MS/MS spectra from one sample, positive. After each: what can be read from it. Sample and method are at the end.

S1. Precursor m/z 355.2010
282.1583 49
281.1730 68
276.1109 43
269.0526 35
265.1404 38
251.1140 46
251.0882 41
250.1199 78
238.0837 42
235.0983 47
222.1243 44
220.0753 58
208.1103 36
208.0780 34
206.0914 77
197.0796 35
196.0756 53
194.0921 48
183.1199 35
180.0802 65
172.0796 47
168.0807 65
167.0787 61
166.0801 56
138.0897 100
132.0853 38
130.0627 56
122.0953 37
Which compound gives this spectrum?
Best ion formula, uncertain: C21H27N2O3+. Much of the strong signal is not assigned to this ion. It comes off at 3.4 min.

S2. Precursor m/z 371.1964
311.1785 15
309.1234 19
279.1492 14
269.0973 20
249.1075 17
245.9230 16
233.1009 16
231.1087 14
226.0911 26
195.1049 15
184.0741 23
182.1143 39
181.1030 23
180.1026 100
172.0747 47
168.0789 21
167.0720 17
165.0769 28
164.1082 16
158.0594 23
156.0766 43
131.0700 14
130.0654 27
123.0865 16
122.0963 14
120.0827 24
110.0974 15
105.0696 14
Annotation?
Best ion formula, uncertain: C21H27N2O4+. Confidence 0.58. It comes off at 3.4 min.
Assigned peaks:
311.1785: C19H23N2O2+ (loss of C2H4O2)
309.1234: C18H17N2O3+ (loss of C3H10O)
279.1492: C18H19N2O+ (loss of C3H8O3)
181.1030: C14H13+
180.1026: C10H14NO2+
172.0747: C11H10NO+
167.0720: C9H11O3+
164.1082: C10H14NO+
158.0594: C10H8NO+
131.0700: C6H11O3+
130.0654: C9H8N+
122.0963: C8H12N+
120.0827: C8H10N+
110.0974: C7H12N+
105.0696: C8H9+

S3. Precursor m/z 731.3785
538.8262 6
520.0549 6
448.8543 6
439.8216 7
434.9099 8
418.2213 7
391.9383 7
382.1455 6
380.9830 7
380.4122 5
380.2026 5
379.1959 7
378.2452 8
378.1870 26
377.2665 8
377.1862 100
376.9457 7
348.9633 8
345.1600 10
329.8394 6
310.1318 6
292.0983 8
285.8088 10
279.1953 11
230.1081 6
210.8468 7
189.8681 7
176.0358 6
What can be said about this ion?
Best ion formula, uncertain: C42H52N4NaO6+. Confidence 0.63. It comes off at 3.5 min.
Assigned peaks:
176.0358: C9H6NO3+

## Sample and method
Mass spectrometer: maXis
This injection: run type: standard; method: Bruker maXis qTOF, positive ESI, C18 reversed phase LC-MS/MS; material: natural product library compound MLS001159063
Study: NIH Natural Products Library
